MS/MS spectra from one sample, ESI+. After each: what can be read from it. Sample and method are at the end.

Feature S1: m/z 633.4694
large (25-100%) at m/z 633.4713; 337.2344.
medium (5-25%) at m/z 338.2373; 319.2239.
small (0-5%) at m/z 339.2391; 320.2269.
Ion C36H66NaO7+, likely [M+Na]+ of C36H66O7; structure open. Retention time: 8.1 min.
Structure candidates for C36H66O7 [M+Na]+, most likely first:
CCCCCC=CCC(O)C(O)CCCCCCCC(=O)OC(CCCCCCCC(=O)O)C(O)CC=CCCCCC (in silico): 6%
CCCCCC=CCC(O)C(O)CCCCCCCC(=O)OC(CC=CCCCCC)C(O)CCCCCCCC(=O)O (in silico): 3%
CCCCCCC(O)CC=CCCCCCCC(O)C(=O)OC(CCCCCCC=CCC(O)CCCCCC)C(=O)O (in silico): 3%
something else: 88%
Peak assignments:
m/z 319.2239 C18H32NaO3+
m/z 337.2344 C18H34NaO4+
m/z 633.4713 precursor

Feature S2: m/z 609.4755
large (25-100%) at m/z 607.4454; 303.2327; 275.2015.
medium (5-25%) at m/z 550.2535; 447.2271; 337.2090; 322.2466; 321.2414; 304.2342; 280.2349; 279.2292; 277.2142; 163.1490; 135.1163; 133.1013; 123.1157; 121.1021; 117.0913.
Small ions: 135.1163 C10H15+, 133.1013 C10H13+, 117.0913 C6H13O2+. No confident formula. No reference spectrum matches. Retention time: 8.6 min.

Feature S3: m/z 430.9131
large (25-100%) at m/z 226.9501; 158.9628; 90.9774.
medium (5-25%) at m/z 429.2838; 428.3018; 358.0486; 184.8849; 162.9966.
Reads as salt cluster ion (C6H6O12Na7+). Retention time: 11.2 min.

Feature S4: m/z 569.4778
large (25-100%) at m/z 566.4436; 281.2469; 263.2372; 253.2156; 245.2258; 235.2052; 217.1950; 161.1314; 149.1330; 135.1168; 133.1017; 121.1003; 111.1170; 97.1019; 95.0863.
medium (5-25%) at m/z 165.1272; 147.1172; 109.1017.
Small ions: 165.1272 C11H17O+, 149.1330 C11H17+, 147.1172 C11H15+, 135.1168 C10H15+, 133.1017 C10H13+, 111.1170 C8H15+, 109.1017 C8H13+. Formula candidates: C34H65O6+ (74% of fragment height). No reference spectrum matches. Retention time: 8.6 min.

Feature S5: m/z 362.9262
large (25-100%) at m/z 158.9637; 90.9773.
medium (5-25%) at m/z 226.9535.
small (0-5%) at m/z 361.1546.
Likely inorganic or metal-containing ion. Retention time: 12.0 min.

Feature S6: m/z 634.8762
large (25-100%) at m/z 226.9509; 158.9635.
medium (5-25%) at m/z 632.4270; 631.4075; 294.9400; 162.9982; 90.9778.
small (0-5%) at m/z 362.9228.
Likely inorganic or metal-containing ion. Retention time: 11.9 min.

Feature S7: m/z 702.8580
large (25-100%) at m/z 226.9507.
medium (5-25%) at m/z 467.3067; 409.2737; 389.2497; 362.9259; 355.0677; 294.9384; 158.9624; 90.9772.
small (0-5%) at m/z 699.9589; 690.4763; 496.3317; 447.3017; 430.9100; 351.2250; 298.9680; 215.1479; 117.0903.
Reads as salt cluster ion (C7H14O21P2Na9+). This scan alone may not settle the call. Retention time: 12.0 min.

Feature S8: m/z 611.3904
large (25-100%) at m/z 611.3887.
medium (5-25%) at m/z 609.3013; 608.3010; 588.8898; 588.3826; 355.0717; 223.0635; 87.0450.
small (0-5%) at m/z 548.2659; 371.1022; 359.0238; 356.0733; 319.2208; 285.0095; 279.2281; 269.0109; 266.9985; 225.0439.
Likely siloxane background ion. This scan alone may not settle the call. Retention time: 8.9 min.

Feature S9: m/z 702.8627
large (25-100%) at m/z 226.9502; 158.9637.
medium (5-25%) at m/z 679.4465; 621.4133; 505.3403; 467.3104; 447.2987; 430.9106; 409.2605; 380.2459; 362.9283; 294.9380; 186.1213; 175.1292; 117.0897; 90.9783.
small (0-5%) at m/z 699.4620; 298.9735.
Reads as salt cluster ion (C7H14O21P2Na9+). Retention time: 11.9 min.

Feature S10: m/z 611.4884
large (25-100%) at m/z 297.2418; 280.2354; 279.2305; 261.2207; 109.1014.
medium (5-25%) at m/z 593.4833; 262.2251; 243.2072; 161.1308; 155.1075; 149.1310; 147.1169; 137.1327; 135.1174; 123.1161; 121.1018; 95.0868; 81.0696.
Best ion formula, uncertain: C36H67O7+. Another ion of the same compound would help confirm this. Retention time: 8.2 min.
Peak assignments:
m/z 81.0696 C6H9+
m/z 109.1014 C8H13+
m/z 121.1018 C9H13+
m/z 123.1161 C9H15+
m/z 135.1174 C10H15+
m/z 137.1327 C10H17+
m/z 147.1169 C11H15+
m/z 261.2207 C18H29O+
m/z 279.2305 C18H31O2+
m/z 297.2418 C18H33O3+

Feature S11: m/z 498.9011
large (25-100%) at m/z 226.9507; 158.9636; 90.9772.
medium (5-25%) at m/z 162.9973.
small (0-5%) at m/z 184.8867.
Likely inorganic or metal-containing ion. Retention time: 11.7 min.

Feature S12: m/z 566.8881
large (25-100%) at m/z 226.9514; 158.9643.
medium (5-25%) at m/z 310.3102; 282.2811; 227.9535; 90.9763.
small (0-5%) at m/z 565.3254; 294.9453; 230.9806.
Likely inorganic or metal-containing ion. Retention time: 10.8 min.

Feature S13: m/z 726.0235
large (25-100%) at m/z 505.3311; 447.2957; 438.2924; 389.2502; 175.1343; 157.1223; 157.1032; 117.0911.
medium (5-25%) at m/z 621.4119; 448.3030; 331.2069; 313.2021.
Small ions: 157.1223 C9H17O2+, 117.0911 C6H13O2+. No confident formula. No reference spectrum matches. Retention time: 9.1 min.

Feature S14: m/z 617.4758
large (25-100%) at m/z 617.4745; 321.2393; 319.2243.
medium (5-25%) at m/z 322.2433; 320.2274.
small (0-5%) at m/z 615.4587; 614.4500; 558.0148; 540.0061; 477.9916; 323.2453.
Ion C36H66NaO6+, likely [M+Na]+ of C36H66O6; structure open. Retention time: 8.8 min.
Peak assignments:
m/z 319.2243 C18H32NaO3+
m/z 321.2393 C18H34NaO3+
m/z 617.4745 precursor

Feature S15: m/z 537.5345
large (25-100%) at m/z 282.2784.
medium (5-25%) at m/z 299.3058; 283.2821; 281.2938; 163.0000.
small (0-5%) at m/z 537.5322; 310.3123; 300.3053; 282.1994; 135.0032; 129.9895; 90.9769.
[M+H]+ of C34H68N2O2; a weak lead is N-[2-(hexadecanoylamino)ethyl]hexadecanamide, CCCCCCCCCCCCCCCC(=O)NCCNC(=O)CCCCCCCCCCCCCCC or something close to it. Class: Fatty Acyls. Retention time: 11.1 min.
Structure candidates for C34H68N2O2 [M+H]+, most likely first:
N-[2-(hexadecanoylamino)ethyl]hexadecanamide, CCCCCCCCCCCCCCCC(=O)NCCNC(=O)CCCCCCCCCCCCCCC: 68%
something else: 32%
Peak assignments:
m/z 281.2938 C18H37N2+
m/z 282.2784 C18H36NO+
m/z 299.3058 C18H39N2O+
m/z 537.5322 precursor

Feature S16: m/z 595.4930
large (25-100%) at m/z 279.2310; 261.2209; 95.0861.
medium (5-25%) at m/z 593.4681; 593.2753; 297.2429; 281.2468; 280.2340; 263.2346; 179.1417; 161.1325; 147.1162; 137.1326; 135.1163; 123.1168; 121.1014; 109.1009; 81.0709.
A weak lead: FA 36:3;O4, C36H66O6, [M+H]+. Retention time: 8.8 min.
Peak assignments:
m/z 95.0861 C7H11+
m/z 109.1009 C8H13+
m/z 121.1014 C9H13+
m/z 123.1168 C9H15+
m/z 135.1163 C10H15+
m/z 137.1326 C10H17+
m/z 147.1162 C11H15+
m/z 161.1325 C12H17+
m/z 261.2209 C18H29O+
m/z 279.2310 C18H31O2+
m/z 281.2468 C18H33O2+
m/z 297.2429 C18H33O3+

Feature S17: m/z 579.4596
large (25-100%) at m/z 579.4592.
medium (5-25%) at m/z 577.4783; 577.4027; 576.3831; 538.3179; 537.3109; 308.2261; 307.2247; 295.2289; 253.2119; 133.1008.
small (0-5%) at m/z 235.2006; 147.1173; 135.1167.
Small ions: 147.1173 C11H15+, 135.1167 C10H15+, 133.1008 C10H13+. No confident formula. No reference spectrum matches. Retention time: 8.9 min.

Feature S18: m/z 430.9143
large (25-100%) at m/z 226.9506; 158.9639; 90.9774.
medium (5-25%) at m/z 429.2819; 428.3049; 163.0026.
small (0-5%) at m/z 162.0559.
Reads as salt cluster ion (C6H6O12Na7+). Retention time: 12.2 min.

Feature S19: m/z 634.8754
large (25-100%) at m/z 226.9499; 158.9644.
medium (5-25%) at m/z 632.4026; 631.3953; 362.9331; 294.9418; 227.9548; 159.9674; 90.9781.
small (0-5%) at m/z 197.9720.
Likely inorganic or metal-containing ion. Retention time: 11.4 min.

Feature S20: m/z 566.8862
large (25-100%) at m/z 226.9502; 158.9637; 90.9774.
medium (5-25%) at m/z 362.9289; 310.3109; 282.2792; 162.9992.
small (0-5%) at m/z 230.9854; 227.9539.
Likely inorganic or metal-containing ion. Retention time: 11.3 min.

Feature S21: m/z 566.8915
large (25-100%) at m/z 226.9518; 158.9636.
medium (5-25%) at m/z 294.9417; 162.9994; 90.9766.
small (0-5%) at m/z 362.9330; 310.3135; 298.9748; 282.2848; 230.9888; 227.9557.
Likely inorganic or metal-containing ion. Retention time: 11.8 min.

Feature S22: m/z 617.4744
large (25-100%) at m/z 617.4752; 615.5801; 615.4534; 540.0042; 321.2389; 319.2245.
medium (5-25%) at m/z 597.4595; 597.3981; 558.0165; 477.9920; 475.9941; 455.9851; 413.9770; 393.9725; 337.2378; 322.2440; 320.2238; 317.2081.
Best ion formula, uncertain: C36H66NaO6+. This scan alone may not settle the call. Retention time: 8.9 min.

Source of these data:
Sample origin: Mus musculus
MS platform: maXis
Preparation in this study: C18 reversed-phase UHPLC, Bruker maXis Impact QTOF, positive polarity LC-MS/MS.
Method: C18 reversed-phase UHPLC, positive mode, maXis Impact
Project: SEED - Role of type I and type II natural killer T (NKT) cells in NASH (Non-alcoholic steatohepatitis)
